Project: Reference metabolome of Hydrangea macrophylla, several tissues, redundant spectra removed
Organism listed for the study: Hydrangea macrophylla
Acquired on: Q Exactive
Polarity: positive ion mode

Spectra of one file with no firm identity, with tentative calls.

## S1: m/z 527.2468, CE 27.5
55.0550 = 1; 67.0549 = 1 <C5H7+>; 69.0346 = 1; 69.0707 = 1; 70.0659 = 1; 79.0549 = 1; 81.0340 = 1; 81.0705 = 1 <C6H9+>; 83.0861 = 1; 91.0551 = 1; 93.0705 = 1; 95.0498 = 1; 97.0653 = 2 <C6H9O+>; 107.0493 = 1; 107.0859 = 1; 109.1016 = 1; 165.0914 = 1; 185.0432 = 1; 215.0707 = 1; 227.0531 = 1; 251.1504 = 1; 259.0968 = 1 <C15H15O4+>; 271.0440 = 1; 279.1945 = 3 <C15H28NaO3+>; 395.2021 = 2; 423.2347 = 2; 441.2454 = 7; 441.3029 = 1; 465.2459 = 4 <C23H38NaO8+ (loss of CH2O3)>; 483.2564 = 16 <C23H40NaO9+ (loss of CO2)>; 509.2359 = 22 <C24H38NaO10+ (loss of H2O)>; 527.2463 = 100 <C24H40NaO11+ (precursor)>
Identity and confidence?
Likely formula C24H40O11 ([M+Na]+, ion C24H40NaO11+). Confidence 0.83.

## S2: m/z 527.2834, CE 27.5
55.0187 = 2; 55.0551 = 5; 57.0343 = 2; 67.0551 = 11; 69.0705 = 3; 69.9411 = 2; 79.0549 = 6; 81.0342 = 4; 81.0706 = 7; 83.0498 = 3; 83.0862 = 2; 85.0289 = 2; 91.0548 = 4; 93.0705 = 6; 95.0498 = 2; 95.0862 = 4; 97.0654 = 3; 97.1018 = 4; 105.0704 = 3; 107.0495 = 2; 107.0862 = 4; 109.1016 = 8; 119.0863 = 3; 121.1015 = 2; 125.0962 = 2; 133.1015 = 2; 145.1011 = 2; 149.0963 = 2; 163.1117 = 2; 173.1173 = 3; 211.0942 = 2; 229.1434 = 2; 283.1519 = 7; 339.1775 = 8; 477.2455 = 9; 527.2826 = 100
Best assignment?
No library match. Formula: undetermined. Fragments with one fitting formula: 173.1173 C9H17O3+, 163.1117 C11H15O+, 149.0963 C10H13O+, 145.1011 C11H13+, 133.1015 C10H13+, 125.0962 C8H13O+, 121.1015 C9H13+, 119.0863 C9H11+, 109.1016 C8H13+, 107.0862 C8H11+, 107.0495 C7H7O+, 105.0704 C8H9+, 97.1018 C7H13+, 97.0654 C6H9O+, 95.0862 C7H11+, 95.0498 C6H7O+, 93.0705 C7H9+, 91.0548 C7H7+, 85.0289 C4H5O2+, 83.0862 C6H11+, 83.0498 C5H7O+, 81.0706 C6H9+, 79.0549 C6H7+, 69.0705 C5H9+.

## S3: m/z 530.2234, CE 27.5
61.0291 = 2; 68.0502 = 2; 69.0343 = 8 <C4H5O+>; 70.0659 = 18 <C4H8N+>; 72.0815 = 3; 79.0549 = 2; 81.0342 = 3; 82.0659 = 11 <C5H8N+>; 83.0736 = 9; 84.0814 = 6 <C5H10N+>; 85.0290 = 12 <C4H5O2+>; 86.0971 = 6 <C5H12N+>; 88.0399 = 3; 91.0548 = 3; 95.0496 = 2; 97.0290 = 5 <C5H5O2+>; 100.0762 = 100 <C5H10NO+>; 120.0812 = 4; 121.0284 = 3; 122.0604 = 2; 127.0392 = 3; 139.0395 = 4; 140.0706 = 3; 165.0550 = 4; 178.0870 = 4; 202.0870 = 2; 204.1018 = 7 <C12H14NO2+>; 248.0918 = 9 <C13H14NO4+>; 280.1178 = 4; 298.1282 = 13; 318.1339 = 10 <C17H20NO5+>; 336.1440 = 12 <C17H22NO6+ (loss of C7H14O6)>; 350.1597 = 20 <C18H24NO6+ (loss of C6H12O6)>; 368.1702 = 16; 512.2119 = 10; 530.2231 = 95 <C24H36NO12+ (precursor)>
Identity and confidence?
Likely formula C24H35NO12 ([M+H]+, ion C24H36NO12+). Confidence 0.76.

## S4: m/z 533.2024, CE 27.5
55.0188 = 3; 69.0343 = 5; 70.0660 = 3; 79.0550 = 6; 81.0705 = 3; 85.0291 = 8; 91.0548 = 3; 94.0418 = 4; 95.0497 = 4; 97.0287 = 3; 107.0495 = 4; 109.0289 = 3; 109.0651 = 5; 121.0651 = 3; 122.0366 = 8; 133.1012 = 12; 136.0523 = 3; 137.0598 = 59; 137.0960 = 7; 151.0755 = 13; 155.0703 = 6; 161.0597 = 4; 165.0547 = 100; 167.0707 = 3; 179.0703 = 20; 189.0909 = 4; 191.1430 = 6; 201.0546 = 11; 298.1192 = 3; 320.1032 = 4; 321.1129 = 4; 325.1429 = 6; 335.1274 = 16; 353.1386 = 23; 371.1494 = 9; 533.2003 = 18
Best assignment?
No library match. Formula: undetermined. Fragments with one fitting formula: 155.0703 C8H11O3+, 137.0960 C9H13O+, 133.1012 C10H13+, 85.0291 C4H5O2+.

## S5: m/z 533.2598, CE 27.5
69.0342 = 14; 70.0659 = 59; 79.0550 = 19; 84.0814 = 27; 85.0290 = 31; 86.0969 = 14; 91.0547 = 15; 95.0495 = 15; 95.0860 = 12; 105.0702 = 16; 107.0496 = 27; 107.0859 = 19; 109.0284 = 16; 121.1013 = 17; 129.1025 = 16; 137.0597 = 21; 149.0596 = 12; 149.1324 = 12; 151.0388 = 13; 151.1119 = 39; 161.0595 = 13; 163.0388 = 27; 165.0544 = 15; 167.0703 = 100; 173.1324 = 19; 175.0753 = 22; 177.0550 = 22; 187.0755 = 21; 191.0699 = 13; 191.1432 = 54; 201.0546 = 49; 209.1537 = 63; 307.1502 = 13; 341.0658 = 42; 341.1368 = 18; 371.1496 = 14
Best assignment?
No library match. Formula: undetermined. Precursor loses C12H20O10 to 209.1537. Fragments with one fitting formula: 173.1324 C13H17+, 151.1119 C10H15O+, 149.1324 C11H17+, 129.1025 C6H13N2O+, 121.1013 C9H13+, 109.0284 C6H5O2+, 107.0859 C8H11+, 107.0496 C7H7O+, 105.0702 C8H9+, 95.0860 C7H11+, 95.0495 C6H7O+, 91.0547 C7H7+, 86.0969 C5H12N+, 85.0290 C4H5O2+, 84.0814 C5H10N+.

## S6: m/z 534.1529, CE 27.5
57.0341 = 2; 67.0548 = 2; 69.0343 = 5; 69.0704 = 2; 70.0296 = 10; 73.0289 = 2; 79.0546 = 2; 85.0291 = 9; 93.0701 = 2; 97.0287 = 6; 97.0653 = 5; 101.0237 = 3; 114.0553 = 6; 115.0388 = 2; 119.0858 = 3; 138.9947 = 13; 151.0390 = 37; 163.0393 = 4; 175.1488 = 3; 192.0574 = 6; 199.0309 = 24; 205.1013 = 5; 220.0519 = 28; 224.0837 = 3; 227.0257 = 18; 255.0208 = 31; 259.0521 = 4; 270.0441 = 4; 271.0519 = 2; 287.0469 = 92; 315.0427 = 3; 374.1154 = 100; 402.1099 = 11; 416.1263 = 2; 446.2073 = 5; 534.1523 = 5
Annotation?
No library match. Candidate ion formulas, none certain: C25H29NO10P+ 0.09. Fragments with one fitting formula: 151.0390 C8H7O3+, 114.0553 C5H8NO2+, 97.0287 C5H5O2+, 85.0291 C4H5O2+.

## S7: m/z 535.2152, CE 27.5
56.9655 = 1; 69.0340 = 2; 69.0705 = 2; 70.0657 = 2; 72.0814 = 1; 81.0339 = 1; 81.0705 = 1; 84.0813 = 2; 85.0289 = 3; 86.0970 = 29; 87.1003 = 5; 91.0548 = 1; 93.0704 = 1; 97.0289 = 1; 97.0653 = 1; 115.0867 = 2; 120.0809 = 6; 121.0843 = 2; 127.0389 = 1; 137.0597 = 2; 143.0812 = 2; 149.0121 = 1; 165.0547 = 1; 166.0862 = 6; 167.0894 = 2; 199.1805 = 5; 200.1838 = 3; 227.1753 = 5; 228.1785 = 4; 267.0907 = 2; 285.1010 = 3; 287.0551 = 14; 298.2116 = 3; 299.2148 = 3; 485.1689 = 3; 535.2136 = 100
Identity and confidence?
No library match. Formula: undetermined. Fragments with one fitting formula: 120.0809 C8H10N+, 115.0867 C5H11N2O+, 91.0548 C7H7+, 86.0970 C5H12N+, 85.0289 C4H5O2+, 84.0813 C5H10N+, 81.0705 C6H9+, 72.0814 C4H10N+, 70.0657 C4H8N+, 69.0705 C5H9+, 69.0340 C4H5O+.

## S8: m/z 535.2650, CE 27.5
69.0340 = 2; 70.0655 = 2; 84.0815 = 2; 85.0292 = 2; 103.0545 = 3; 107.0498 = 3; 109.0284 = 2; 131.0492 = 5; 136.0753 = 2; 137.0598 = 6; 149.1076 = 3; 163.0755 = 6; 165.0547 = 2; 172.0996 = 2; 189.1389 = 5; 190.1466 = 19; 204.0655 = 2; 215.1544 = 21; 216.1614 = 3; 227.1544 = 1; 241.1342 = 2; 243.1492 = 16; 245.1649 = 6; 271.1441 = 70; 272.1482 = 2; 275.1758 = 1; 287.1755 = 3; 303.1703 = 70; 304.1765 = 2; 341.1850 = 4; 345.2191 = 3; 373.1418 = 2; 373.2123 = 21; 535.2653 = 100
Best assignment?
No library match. Candidate ion formulas, none certain: C27H39N2O9+ 0.49. Precursor loses C6H10O5 to 373.2123.

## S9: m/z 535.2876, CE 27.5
55.0551 = 1 <C4H7+>; 56.9656 = 1; 57.0343 = 1 <C3H5O+>; 67.0550 = 3 <C5H7+>; 69.0343 = 1 <C4H5O+>; 69.0707 = 1 <C5H9+>; 73.0293 = 1 <C3H5O2+>; 79.0551 = 2 <C6H7+>; 81.0341 = 3 <C5H5O+>; 81.0705 = 3 <C6H9+>; 83.0497 = 1 <C5H7O+>; 83.0863 = 1 <C6H11+>; 85.0290 = 2 <C4H5O2+>; 91.0548 = 2 <C7H7+>; 93.0704 = 2 <C7H9+>; 95.0498 = 2 <C6H7O+>; 95.0861 = 1 <C7H11+>; 97.0290 = 2 <C5H5O2+>; 97.0654 = 2 <C6H9O+>; 97.1013 = 1 <C7H13+>; 105.0704 = 1 <C8H9+>; 107.0496 = 1 <C7H7O+>; 107.0855 = 1 <C8H11+>; 109.1016 = 2 <C8H13+>; 119.0858 = 1 <C9H11+>; 121.1014 = 1 <C9H13+>; 129.0700 = 1 <C10H9+>; 131.0860 = 1 <C10H11+>; 133.1010 = 1 <C10H13+>; 143.0858 = 1 <C11H11+>; 207.0294 = 1 <C10H7O5+>; 251.1253 = 4 <C12H20NaO4+>; 285.1026 = 1; 307.1518 = 4 <C15H24NaO5+>; 517.2817 = 2; 535.2878 = 100 <C27H44NaO9+ (precursor)>
What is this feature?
Ion formula probably C27H44NaO9+. Confidence 0.73.

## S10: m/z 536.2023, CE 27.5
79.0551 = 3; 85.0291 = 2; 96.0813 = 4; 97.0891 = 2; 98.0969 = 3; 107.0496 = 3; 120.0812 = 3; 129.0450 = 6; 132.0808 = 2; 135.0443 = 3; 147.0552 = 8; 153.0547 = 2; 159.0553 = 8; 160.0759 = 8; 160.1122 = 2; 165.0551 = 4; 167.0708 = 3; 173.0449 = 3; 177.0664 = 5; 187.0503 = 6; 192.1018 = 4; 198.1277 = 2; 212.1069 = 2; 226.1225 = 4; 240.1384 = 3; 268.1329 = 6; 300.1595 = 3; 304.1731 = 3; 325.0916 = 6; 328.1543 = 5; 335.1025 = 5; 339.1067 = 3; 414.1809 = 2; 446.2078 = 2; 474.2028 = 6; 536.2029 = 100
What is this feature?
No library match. Formula: undetermined. Fragments with one fitting formula: 173.0449 C7H9O5+, 167.0708 C9H11O3+, 160.1122 C11H14N+, 159.0553 C9H7N2O+, 153.0547 C8H9O3+, 147.0552 C8H7N2O+, 132.0808 C9H10N+, 129.0450 C8H5N2+, 120.0812 C8H10N+, 107.0496 C7H7O+, 98.0969 C6H12N+, 96.0813 C6H10N+, 85.0291 C4H5O2+.

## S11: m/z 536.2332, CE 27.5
59.0500 = 32 <C3H7O+>; 67.0551 = 15 <C5H7+>; 69.0343 = 6 <C4H5O+>; 69.0705 = 9 <C5H9+>; 70.0860 = 7; 73.0291 = 27 <C3H5O2+>; 79.0549 = 18 <C6H7+>; 81.0705 = 14 <C6H9+>; 85.0290 = 13 <C4H5O2+>; 85.0657 = 9 <C5H9O+>; 91.0547 = 17 <C7H7+>; 93.0704 = 8 <C7H9+>; 95.0496 = 28 <C6H7O+>; 95.0860 = 6 <C7H11+>; 97.0653 = 43 <C6H9O+>; 103.0546 = 7 <C8H7+>; 107.0495 = 100 <C7H7O+>; 109.0287 = 17 <C6H5O2+>; 109.0653 = 13 <C7H9O+>; 121.0649 = 9 <C8H9O+>; 123.0443 = 6 <C7H7O2+>; 137.0595 = 8 <C8H9O2+>; 139.0388 = 10 <C7H7O3+>; 147.0441 = 7 <C9H7O2+>; 149.0598 = 12 <C9H9O2+>; 151.0392 = 22 <C8H7O3+>; 163.0392 = 9 <C9H7O3+>; 165.0547 = 71 <C9H9O3+>; 167.0704 = 13 <C9H11O3+>; 177.0546 = 16 <C10H9O3+>; 191.0702 = 11 <C11H11O3+>; 195.0646 = 9; 209.0804 = 12 <C11H13O4+>; 287.1280 = 24 <C17H19O4+>; 373.1657 = 7 <C21H25O6+ (loss of C2H13NO7)>; 519.2217 = 7
What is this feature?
Ion formula probably C23H38NO13+. Confidence 0.83.
Candidates for C23H34O13 [M+NH4]+, with the chance of each: COC1CC(C(=O)OCC23OC2C(O)C2C=COC(OC4OC(CO)C(O)C(O)C4O)C23)CCC1O, p=21%; none of these, p=79%

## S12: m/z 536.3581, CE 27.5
55.0550 = 16 <C4H7+>; 57.0707 = 6 <C4H9+>; 67.0551 = 28 <C5H7+>; 69.0707 = 34 <C5H9+>; 79.0550 = 36 <C6H7+>; 81.0705 = 29 <C6H9+>; 83.0862 = 11 <C6H11+>; 91.0546 = 23 <C7H7+>; 93.0705 = 35 <C7H9+>; 95.0498 = 19 <C6H7O+>; 95.0861 = 31 <C7H11+>; 97.0652 = 6 <C6H9O+>; 97.1016 = 8 <C7H13+>; 105.0702 = 26 <C8H9+>; 107.0494 = 19 <C7H7O+>; 107.0861 = 27 <C8H11+>; 109.1016 = 8 <C8H13+>; 117.0700 = 10 <C9H9+>; 119.0857 = 22 <C9H11+>; 121.1015 = 12 <C9H13+>; 131.0856 = 11 <C10H11+>; 133.1015 = 15 <C10H13+>; 135.0804 = 16 <C9H11O+>; 135.1169 = 16 <C10H15+>; 139.1118 = 9 <C9H15O+>; 145.1012 = 13 <C11H13+>; 147.1176 = 6 <C11H15+>; 163.1121 = 15 <C11H15O+>; 184.0737 = 16 <C9H12O4+•>; 203.1280 = 14 <C10H19O4+>; 211.1327 = 6 <C12H19O3+>; 227.1277 = 52 <C12H19O4+>; 237.1489 = 15 <C14H21O3+>; 257.1903 = 6 <C18H25O+>; 275.2005 = 100 <C18H27O2+>; 293.2106 = 53
Which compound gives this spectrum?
Ion formula probably C30H50NO7+. This spectrum alone may not be enough to confirm it. Confidence 0.74.

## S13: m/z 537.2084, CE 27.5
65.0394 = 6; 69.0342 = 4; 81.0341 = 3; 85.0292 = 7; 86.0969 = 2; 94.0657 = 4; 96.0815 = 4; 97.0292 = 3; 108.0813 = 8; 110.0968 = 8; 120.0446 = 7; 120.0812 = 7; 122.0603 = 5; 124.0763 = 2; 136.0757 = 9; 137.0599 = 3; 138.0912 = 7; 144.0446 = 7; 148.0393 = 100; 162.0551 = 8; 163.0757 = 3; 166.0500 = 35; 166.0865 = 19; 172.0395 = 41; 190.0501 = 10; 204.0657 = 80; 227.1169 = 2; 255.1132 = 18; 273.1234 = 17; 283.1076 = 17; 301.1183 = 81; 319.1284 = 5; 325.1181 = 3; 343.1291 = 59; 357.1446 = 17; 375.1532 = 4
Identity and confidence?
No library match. Candidate ion formulas, none certain: C25H33N2O11+ 0.18. Fragments with one fitting formula: 166.0500 C8H8NO3+, 148.0393 C8H6NO2+, 136.0757 C8H10NO+, 120.0812 C8H10N+, 110.0968 C7H12N+, 108.0813 C7H10N+.

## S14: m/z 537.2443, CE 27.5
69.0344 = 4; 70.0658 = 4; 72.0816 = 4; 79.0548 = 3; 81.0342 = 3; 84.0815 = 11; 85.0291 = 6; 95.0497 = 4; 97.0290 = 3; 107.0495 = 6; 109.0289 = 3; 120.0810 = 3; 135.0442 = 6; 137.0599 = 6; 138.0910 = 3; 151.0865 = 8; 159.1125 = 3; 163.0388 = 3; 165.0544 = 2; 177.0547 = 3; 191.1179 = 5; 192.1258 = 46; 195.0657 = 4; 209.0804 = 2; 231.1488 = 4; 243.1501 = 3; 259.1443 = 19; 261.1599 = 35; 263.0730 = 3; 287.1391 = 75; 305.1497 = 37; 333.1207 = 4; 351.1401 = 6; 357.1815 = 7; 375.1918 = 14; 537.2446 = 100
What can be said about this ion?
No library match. Candidate ion formulas, none certain: C26H37N2O10+ 0.47. Precursor loses C6H10O5 to 375.1918. Fragments with one fitting formula: 151.0865 C8H11N2O+, 107.0495 C7H7O+, 85.0291 C4H5O2+.

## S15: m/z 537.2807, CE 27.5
70.0654 = 1; 79.0549 = 2; 84.0808 = 1; 85.0291 = 2; 95.0492 = 2; 107.0495 = 6 <C7H7O+>; 109.0287 = 4 <C6H5O2+>; 121.0645 = 1; 135.0442 = 5 <C8H7O2+>; 139.0389 = 2; 149.0597 = 2; 151.0390 = 2; 153.0543 = 2; 165.0552 = 4 <C9H9O3+>; 165.1389 = 8 <C10H17N2+>; 167.0698 = 2; 177.0547 = 4 <C10H9O3+>; 195.0656 = 3 <C10H11O4+>; 201.1020 = 2; 209.0808 = 3 <C11H13O4+>; 215.1544 = 39 <C14H19N2+>; 216.1609 = 2; 227.1541 = 1; 244.1568 = 3; 245.2019 = 3 <C16H25N2+>; 272.1518 = 8 <C16H20N2O2+•>; 273.1961 = 1; 287.2105 = 2; 299.2130 = 1; 315.2063 = 5; 343.2018 = 15 <C20H27N2O3+ (loss of C7H14O6)>; 347.2328 = 8 <C20H31N2O3+ (loss of C7H10O6)>; 373.2125 = 2; 375.2279 = 58 <C21H31N2O4+ (loss of C6H10O5)>; 537.2809 = 100 <C27H41N2O9+ (precursor)>
What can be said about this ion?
Ion formula probably C27H41N2O9+. Confidence 0.59.
